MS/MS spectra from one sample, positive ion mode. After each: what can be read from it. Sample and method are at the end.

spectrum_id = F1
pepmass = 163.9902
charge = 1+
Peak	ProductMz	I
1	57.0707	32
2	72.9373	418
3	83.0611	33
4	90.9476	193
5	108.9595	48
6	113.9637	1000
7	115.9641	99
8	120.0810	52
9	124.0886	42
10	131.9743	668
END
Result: Reads as inorganic or metal-containing ion. Observed at 5.2 min.

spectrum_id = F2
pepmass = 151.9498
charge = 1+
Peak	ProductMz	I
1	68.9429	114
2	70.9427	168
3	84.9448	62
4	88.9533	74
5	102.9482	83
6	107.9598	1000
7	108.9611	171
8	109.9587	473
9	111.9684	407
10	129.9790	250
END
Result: Reads as inorganic or metal-containing ion. Observed at 8.2 min.

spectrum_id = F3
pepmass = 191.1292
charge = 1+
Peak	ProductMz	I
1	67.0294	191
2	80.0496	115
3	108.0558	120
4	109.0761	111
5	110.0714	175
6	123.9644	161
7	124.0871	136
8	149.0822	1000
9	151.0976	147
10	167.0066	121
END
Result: Ion formula probably C10H15N4+. The call may need more than this one scan. Observed at 7.1 min.
Assigned peaks: 67.0294 C3H3N2+; 80.0496 C5H6N+; 108.0558 C5H6N3+ (loss of C5H9N); 109.0761 C6H9N2+ (loss of C4H6N2); 110.0714 C5H8N3+ (loss of C5H7N); 124.0871 C6H10N3+ (loss of C4H5N); 149.0822 C7H9N4+ (loss of C3H6); 151.0976 C7H11N4+ (loss of C3H4)

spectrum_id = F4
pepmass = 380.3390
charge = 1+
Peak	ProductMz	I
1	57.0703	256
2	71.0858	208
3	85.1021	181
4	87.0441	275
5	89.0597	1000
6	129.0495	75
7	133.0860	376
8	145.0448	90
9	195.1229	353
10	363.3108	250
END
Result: [M+NH4]+ of C20H42O5; probably 3,6,9,12-Tetraoxatetracosan-1-ol, CCCCCCCCCCCCOCCOCCOCCOCCO or a near isomer. Likely class: Organooxygen compounds. Observed at 5.6 min.
Assigned peaks: 57.0703 C4H9+; 71.0858 C5H11+; 85.1021 C6H13+; 87.0441 C4H7O2+; 195.1229 C8H19O5+; 363.3108 C20H43O5+ (loss of NH3)
Ranked candidates for C20H42O5 [M+NH4]+: 3,6,9,12-Tetraoxatetracosan-1-ol, CCCCCCCCCCCCOCCOCCOCCOCCO, p=0.78; 2-[2-[2-[2-(5-methylundecoxy)ethoxy]ethoxy]ethoxy]ethanol, CCCCCCC(C)CCCCOCCOCCOCCOCCO, p=0.05; something else, p=0.17

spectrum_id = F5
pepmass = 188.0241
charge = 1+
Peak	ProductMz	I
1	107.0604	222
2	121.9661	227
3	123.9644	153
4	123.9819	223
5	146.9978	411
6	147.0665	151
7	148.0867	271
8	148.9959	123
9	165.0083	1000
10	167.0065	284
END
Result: Probably not a sample metabolite as such: iron adduct ion, FeC5H12N2O2+. Observed at 6.1 min.

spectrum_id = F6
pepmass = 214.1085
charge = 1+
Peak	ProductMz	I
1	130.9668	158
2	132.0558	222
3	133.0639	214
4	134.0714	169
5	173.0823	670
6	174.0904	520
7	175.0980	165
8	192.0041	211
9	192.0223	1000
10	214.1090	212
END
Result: Composition C11H12N5+; not identified further. A better scan would help confirm this. Observed at 7.7 min.
Assigned peaks: 132.0558 C7H6N3+ (loss of C4H6N2); 133.0639 C7H7N3+•; 134.0714 C7H8N3+ (loss of C4H4N2); 173.0823 C9H9N4+ (loss of C2H3N); 174.0904 C9H10N4+•; 175.0980 C9H11N4+ (loss of C2HN); 214.1090 C11H12N5+ (precursor)

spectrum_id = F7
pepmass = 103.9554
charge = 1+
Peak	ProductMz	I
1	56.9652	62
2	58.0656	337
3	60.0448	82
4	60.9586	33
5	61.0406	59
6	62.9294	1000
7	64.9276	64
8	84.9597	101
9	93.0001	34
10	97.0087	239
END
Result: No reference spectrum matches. No confident formula. Observed at 8.7 min.

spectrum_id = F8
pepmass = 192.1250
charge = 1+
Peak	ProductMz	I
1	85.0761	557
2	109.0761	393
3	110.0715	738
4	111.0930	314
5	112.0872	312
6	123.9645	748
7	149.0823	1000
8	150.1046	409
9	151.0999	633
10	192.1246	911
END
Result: Ion formula probably C9H14N5+. Observed at 7.7 min.
Assigned peaks: 85.0761 C4H9N2+; 109.0761 C6H9N2+ (loss of C3H5N3); 110.0715 C5H8N3+ (loss of C4H6N2); 112.0872 C5H10N3+ (loss of C4H4N2); 149.0823 C7H9N4+ (loss of C2H5N); 192.1246 C9H14N5+ (precursor)

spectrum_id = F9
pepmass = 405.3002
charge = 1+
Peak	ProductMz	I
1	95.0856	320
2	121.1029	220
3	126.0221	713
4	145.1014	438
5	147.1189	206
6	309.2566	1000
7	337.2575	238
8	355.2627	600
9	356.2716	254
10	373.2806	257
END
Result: [M+H]+ of C25H40O4; probably methyl (3alpha)-3-hydroxy-12-oxocholan-24-oate, COC(=O)CCC(C)C1CCC2C3CCC4CC(O)CCC4(C)C3CC(=O)C12C or a near isomer. Likely class: Steroids and steroid derivatives. A better scan would help confirm this. Observed at 5.3 min.
Assigned peaks: 95.0856 C7H11+; 145.1014 C11H13+; 309.2566 C23H33+ (loss of C2H8O4); 355.2627 C24H35O2+ (loss of CH6O2); 356.2716 C24H36O2+•
Ranked candidates for C25H40O4 [M+H]+: methyl (3alpha)-3-hydroxy-12-oxocholan-24-oate, COC(=O)CCC(C)C1CCC2C3CCC4CC(O)CCC4(C)C3CC(=O)C12C, p=0.17; COC(=O)CCC(C)C1CCC2C3CCC4CCCCC4(C)C3C(O)C(=O)C12C, p=0.05; COC1CCC2(C)C(CCC3C2CC(=O)C2(C)C(C(C)CCC(=O)O)CCC32)C1, p=0.05; something else, p=0.73

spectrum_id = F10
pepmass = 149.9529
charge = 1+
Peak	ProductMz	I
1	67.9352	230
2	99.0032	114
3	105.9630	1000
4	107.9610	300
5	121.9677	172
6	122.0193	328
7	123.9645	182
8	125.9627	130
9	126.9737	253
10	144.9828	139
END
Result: Reads as inorganic or metal-containing ion. Observed at 8.2 min.

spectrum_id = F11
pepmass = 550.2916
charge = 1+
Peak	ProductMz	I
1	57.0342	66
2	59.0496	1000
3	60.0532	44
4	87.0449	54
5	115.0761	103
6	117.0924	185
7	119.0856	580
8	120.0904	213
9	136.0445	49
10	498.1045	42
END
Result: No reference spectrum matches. Ranked ion formulas (unconfirmed): C27H46NNaO7P+ 0.30. By mass alone: 119.0856 C9H11+, 115.0761 C6H11O2+, 87.0449 C4H7O2+, 59.0496 C3H7O+, 57.0342 C3H5O+. Observed at 5.7 min.

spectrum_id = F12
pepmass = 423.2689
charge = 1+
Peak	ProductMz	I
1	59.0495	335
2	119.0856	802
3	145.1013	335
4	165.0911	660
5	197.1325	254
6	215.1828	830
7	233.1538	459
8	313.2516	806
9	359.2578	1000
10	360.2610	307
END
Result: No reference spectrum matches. Ranked ion formulas (unconfirmed): C23H39N2O3S+ 0.15. By mass alone: 145.1013 C11H13+, 119.0856 C9H11+, 59.0495 C3H7O+. Observed at 5.3 min.

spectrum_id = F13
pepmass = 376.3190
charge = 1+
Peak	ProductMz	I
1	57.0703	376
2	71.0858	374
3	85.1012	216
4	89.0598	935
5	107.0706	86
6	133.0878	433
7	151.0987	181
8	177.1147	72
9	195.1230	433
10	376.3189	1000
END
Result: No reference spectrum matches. No confident formula. By mass alone: 107.0706 C4H11O3+, 89.0598 C4H9O2+, 85.1012 C6H13+, 71.0858 C5H11+, 57.0703 C4H9+. Observed at 5.6 min.

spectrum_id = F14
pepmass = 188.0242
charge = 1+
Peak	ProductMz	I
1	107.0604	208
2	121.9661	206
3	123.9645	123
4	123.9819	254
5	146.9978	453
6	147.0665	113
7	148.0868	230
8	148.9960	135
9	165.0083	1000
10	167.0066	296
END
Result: Probably not a sample metabolite as such: iron adduct ion, FeC5H12N2O2+. Observed at 7.0 min.

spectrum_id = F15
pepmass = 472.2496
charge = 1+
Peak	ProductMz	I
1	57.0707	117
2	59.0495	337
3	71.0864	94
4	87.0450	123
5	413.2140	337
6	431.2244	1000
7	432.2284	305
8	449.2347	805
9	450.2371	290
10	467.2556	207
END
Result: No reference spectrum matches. No confident formula. By mass alone: 87.0450 C4H7O2+, 71.0864 C5H11+, 59.0495 C3H7O+, 57.0707 C4H9+. Observed at 5.4 min.

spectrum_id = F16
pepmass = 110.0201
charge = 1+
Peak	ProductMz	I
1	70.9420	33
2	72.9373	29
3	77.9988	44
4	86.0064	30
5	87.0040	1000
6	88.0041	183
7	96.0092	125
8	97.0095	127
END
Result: Probably not a sample metabolite as such: magnesium adduct ion, MgC2H4N3O+. A better scan would help confirm this. Observed at 9.0 min.

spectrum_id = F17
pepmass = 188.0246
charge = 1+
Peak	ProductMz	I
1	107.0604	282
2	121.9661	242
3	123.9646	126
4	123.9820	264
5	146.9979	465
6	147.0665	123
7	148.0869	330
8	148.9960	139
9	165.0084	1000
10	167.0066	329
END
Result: Probably not a sample metabolite as such: iron adduct ion, FeC5H12N2O2+. Observed at 7.6 min.

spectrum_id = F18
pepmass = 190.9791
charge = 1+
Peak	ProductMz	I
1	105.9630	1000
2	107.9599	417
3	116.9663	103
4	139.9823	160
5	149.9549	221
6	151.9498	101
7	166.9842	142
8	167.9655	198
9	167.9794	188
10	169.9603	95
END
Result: Reads as inorganic or metal-containing ion. Observed at 8.1 min.

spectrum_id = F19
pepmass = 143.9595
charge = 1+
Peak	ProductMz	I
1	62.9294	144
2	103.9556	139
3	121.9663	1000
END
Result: Reads as inorganic or metal-containing ion. A better scan would help confirm this. Observed at 5.8 min.

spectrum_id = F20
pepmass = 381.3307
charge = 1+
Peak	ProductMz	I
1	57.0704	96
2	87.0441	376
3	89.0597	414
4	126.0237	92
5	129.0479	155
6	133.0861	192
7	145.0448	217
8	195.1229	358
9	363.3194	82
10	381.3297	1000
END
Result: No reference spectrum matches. No confident formula. Losses from the precursor: H2O to 363.3194. By mass alone: 89.0597 C4H9O2+, 87.0441 C4H7O2+, 57.0704 C4H9+. Observed at 5.5 min.

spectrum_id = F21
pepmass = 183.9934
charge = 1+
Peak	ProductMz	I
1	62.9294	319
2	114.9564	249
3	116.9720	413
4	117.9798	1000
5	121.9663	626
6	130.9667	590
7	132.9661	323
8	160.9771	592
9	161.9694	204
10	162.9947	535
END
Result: Reads as inorganic or metal-containing ion. Observed at 7.7 min.

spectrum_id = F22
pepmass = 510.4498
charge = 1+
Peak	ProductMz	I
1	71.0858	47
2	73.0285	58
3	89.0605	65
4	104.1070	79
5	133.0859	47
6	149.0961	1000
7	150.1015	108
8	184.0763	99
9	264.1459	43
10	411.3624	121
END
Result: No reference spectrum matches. Ranked ion formulas (unconfirmed): C31H60NO4+ 0.51. Assuming C31H60NO4+: fragment formulas: 411.3624 C29H47O+, 149.0961 C10H13O+, 104.1070 C5H14NO+, 73.0285 C3H5O2+, 71.0858 C5H11+. Observed at 5.4 min.

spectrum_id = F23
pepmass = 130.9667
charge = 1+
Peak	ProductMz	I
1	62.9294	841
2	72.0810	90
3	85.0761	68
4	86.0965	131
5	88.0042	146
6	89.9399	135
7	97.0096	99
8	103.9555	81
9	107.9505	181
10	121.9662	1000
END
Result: Probably not a sample metabolite as such: copper adduct ion, CuC3H4N2+. Observed at 6.8 min.

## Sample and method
Sample origin: Mus musculus
Mass spectrometer: Q-Exactive
Preparation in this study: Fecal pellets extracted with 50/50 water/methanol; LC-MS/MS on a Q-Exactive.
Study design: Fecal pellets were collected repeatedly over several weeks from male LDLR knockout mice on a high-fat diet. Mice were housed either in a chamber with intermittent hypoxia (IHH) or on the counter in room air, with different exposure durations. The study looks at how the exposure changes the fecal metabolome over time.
Medium: high-fat diet
Setting: On counter
Genotype: LDLR knockout
Time: collection 8
Treatment: room air control
Cage: 4
Dose: 8 weeks
Extract: 50/50 water/methanol
Material: feces
Latitude and longitude as deposited: 32.84 N, 117.26 W
Data set: Mouse Fecal Metabolites
Keywords: Mouse, Fecal, Feces
